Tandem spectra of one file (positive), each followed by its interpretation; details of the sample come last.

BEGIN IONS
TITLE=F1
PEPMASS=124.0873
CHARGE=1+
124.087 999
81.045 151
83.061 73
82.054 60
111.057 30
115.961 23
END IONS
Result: Tentative composition C6H10N3+. Estimated probability 0.89. Eluted at 749 s.

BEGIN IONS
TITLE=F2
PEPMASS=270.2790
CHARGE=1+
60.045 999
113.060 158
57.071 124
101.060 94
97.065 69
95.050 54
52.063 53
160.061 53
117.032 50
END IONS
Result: Tentative composition C17H36NO+. Estimated probability 0.63. Eluted at 640 s.
Structure candidates for C17H35NO [M+H]+, most likely first: 0.10 Capsi-amide, CC(=O)NCCCCCCCCCCCCC(C)C; 0.90 none of these

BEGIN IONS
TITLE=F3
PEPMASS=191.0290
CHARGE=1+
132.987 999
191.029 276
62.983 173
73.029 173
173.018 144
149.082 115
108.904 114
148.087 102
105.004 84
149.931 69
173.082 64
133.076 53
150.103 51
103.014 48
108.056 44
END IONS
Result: Reads as inorganic or metal-containing ion. Estimated probability 0.80. Eluted at 828 s.

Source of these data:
Instrument: Q Exactive
Run type: blank
Method: C18 RP-UHPLC, positive LC-MS/MS, Q Exactive
Title: SEED - Hyperbaric Follow-Up Nov 2020
Accession: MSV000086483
